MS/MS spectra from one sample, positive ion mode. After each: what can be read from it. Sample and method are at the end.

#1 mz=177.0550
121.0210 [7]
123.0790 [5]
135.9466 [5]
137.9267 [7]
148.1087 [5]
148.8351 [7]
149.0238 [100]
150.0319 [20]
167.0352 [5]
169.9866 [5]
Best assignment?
Ion formula C10H9O3+; adduct and structure open. This scan alone may not settle the call. (p = 0.97). RT 5.9 min.
Possible structures for C10H10O4 [M+H-H2O]+ (probability): 0.32 Monoethyl phthalate, CCOC(=O)c1ccccc1C(=O)O | 0.68 not listed
Annotated peaks: m/z 149.0238 C8H5O3+ | m/z 150.0319 C8H6O3+•

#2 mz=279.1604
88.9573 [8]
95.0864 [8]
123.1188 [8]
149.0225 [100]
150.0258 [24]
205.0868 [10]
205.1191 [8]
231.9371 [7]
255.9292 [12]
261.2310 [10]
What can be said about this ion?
Tentative composition C16H23O4+. Class: Benzene and substituted derivatives. (p = 0.66). RT 8.4 min.
Possible structures for C16H22O4 [M+H]+ (probability): 0.24 Dibutyl phthalate, CCCCOC(=O)c1ccccc1C(=O)OCCCC | 0.03 Butyl isobutyl phthalate, CCCCOC(=O)c1ccccc1C(=O)OCC(C)C | 0.73 not listed
Annotated peaks: m/z 95.0864 C7H11+ | m/z 149.0225 C8H5O3+ | m/z 205.0868 C12H13O3+

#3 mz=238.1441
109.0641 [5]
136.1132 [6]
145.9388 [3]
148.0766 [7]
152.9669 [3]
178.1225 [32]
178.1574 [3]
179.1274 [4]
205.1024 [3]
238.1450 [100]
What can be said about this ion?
Tentative composition C13H20NO3+. (p = 0.81). RT 5.6 min.
Annotated peaks: m/z 109.0641 C7H9O+ | m/z 148.0766 C9H10NO+ | m/z 178.1225 C11H16NO+ | m/z 238.1450 precursor

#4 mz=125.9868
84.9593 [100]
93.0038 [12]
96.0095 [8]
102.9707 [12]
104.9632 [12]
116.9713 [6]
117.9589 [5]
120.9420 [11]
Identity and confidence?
Likely inorganic or metal-containing ion. (p = 0.65). RT 6.1 min.

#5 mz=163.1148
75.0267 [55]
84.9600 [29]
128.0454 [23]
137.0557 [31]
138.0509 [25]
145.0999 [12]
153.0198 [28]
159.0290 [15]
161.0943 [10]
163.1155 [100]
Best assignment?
Tentative composition C8H19OS+. RT 4.3 min.

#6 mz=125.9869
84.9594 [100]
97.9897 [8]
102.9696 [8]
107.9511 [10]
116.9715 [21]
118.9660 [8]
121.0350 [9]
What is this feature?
Likely inorganic or metal-containing ion. (p = 0.80). RT 6.8 min.

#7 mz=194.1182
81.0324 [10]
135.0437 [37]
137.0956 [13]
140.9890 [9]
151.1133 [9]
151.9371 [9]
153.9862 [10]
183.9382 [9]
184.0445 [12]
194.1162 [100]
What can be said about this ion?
Tentative composition C11H16NO2+. This scan alone may not settle the call. RT 7.0 min.

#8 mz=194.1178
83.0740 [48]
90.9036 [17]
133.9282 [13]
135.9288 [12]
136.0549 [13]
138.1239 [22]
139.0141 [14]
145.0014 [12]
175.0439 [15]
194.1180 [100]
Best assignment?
Tentative composition C11H16NO2+. This scan alone may not settle the call. RT 5.9 min.

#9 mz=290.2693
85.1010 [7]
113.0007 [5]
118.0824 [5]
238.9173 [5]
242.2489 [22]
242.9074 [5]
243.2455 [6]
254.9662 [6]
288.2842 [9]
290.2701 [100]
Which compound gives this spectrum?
Tentative composition C16H36NO3+. RT 6.0 min.

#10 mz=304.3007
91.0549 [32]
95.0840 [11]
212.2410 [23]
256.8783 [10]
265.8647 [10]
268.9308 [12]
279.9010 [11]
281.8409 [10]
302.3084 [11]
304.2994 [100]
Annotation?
Tentative composition C21H38N+. RT 7.5 min.

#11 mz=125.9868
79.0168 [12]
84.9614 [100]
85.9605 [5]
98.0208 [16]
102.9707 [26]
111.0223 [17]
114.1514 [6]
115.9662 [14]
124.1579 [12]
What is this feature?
Tentative composition C3H6Cl2N+. This scan alone may not settle the call. (p = 0.75). RT 5.6 min.
Annotated peaks: m/z 84.9614 CH3Cl2+

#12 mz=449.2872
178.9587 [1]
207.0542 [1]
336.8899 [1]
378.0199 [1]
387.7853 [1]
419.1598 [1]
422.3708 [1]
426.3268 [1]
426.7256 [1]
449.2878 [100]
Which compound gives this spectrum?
Tentative composition C24H42NaO6+. Another ion of the same compound would help confirm this. RT 8.1 min.

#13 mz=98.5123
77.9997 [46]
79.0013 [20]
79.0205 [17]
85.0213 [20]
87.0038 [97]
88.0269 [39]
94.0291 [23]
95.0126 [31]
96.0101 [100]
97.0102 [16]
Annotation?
No confident formula. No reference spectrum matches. RT 6.0 min.

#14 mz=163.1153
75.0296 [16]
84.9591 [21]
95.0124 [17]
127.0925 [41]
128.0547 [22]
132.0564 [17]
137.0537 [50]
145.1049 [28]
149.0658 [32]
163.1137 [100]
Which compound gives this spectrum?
Tentative composition C8H19OS+. This scan alone may not settle the call. Much of the strong signal is not assigned to this ion. RT 4.8 min.

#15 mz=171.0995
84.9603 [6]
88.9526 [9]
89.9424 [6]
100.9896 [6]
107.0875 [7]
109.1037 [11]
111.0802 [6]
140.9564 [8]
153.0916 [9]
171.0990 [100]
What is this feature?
No confident formula. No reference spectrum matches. RT 4.0 min.

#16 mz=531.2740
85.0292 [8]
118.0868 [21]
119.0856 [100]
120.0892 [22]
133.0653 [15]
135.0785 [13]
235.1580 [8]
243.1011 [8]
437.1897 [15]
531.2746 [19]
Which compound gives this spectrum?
No confident formula. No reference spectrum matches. RT 6.8 min.

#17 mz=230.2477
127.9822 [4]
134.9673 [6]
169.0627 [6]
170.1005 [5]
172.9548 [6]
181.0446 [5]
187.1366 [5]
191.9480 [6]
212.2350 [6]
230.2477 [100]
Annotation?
Tentative composition C14H32NO+. RT 6.0 min.

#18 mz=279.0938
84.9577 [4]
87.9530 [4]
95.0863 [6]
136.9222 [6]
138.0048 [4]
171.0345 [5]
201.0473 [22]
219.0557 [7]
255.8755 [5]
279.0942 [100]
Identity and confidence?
[M+H]+ of C18H15OP; best candidate, uncertain: Triphenylphosphine oxide, O=P(c1ccccc1)(c1ccccc1)c1ccccc1. RT 5.7 min.

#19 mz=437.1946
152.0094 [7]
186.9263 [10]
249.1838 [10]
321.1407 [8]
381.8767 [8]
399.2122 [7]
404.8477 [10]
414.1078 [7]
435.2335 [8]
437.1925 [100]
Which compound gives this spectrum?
Tentative composition C24H30NaO6+. This scan alone may not settle the call. RT 6.7 min.

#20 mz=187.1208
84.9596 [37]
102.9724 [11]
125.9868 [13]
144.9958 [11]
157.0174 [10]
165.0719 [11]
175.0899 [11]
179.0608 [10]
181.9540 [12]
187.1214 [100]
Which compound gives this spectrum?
Ion formula C10H16N2Na+; adduct and structure open. Another ion of the same compound would help confirm this. Much of the strong signal is not assigned to this ion. RT 5.2 min.

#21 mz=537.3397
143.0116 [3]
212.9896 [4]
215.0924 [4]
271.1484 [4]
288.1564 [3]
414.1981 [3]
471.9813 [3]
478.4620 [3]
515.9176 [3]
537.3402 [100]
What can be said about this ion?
Tentative composition C28H50NaO8+. RT 8.1 min.

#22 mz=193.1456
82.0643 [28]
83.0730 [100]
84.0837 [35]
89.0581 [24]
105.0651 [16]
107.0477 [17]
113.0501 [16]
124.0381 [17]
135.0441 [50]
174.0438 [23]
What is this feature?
No confident formula. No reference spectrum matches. RT 5.9 min.

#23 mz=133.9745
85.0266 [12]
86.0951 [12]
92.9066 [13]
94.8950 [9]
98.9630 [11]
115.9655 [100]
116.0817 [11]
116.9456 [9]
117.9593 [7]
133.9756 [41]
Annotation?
Likely inorganic or metal-containing ion. (p = 0.65). RT 8.2 min.

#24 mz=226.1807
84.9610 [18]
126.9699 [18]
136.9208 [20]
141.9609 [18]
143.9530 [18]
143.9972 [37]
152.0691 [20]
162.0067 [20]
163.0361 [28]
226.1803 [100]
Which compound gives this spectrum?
Ion formula C13H24NO2+; adduct and structure open. This scan alone may not settle the call. Much of the strong signal is not assigned to this ion. RT 5.1 min.

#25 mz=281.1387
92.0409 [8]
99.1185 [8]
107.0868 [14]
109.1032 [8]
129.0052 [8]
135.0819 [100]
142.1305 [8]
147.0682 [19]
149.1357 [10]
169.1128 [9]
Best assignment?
Ion formula C15H21O5+; adduct and structure open. This scan alone may not settle the call. RT 6.8 min.

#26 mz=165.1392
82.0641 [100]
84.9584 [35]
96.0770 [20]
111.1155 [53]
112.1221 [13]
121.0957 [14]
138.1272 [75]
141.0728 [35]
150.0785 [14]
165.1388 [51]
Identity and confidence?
Tentative composition C10H17N2+. This scan alone may not settle the call. RT 5.2 min.

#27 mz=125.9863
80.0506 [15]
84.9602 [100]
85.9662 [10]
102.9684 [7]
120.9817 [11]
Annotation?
Likely inorganic or metal-containing ion. (p = 0.80). RT 5.0 min.

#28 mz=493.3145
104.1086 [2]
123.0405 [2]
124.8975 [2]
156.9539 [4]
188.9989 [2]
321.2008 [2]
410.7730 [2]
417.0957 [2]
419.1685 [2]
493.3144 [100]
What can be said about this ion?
Tentative composition C26H46NaO7+. Another ion of the same compound would help confirm this. RT 8.1 min.

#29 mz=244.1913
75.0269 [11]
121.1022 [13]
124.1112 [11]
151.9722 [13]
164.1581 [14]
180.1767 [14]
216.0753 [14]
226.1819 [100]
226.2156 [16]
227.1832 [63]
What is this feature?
Tentative composition C13H26NO3+. RT 5.1 min.

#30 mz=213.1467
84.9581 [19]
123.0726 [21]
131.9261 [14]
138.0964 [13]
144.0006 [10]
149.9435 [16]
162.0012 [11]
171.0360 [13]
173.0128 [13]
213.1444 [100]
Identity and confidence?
No confident formula. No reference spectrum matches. RT 4.6 min.

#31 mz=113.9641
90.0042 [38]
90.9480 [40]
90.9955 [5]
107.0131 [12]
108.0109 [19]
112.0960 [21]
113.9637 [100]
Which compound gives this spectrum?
Likely inorganic or metal-containing ion. This scan alone may not settle the call. (p = 0.65). RT 5.8 min.

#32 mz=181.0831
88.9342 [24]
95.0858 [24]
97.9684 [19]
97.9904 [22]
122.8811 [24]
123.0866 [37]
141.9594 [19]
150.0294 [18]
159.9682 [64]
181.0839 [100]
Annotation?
No confident formula. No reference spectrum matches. RT 5.3 min.

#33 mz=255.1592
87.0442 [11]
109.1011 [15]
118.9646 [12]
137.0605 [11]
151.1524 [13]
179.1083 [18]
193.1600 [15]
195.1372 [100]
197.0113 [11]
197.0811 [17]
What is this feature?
Tentative composition C14H23O4+. (p = 0.57). RT 5.6 min.
Annotated peaks: m/z 87.0442 C4H7O2+ | m/z 109.1011 C8H13+ | m/z 137.0605 C8H9O2+ | m/z 195.1372 C12H19O2+ | m/z 197.0811 C10H13O4+

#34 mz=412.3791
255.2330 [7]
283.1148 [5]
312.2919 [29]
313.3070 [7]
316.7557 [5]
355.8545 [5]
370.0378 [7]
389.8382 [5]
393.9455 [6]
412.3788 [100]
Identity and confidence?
Ion formula C25H50NO3+; adduct and structure open. This scan alone may not settle the call. RT 7.8 min.

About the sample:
MS platform: maXis 4G
Study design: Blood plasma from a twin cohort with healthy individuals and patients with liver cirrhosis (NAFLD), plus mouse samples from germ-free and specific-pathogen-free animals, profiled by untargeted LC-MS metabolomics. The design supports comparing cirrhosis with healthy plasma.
Run type: blank
Data set: Nobel twin study blood plasma
Keywords: blood, serum, twins, NAFLD, Cirrhosis
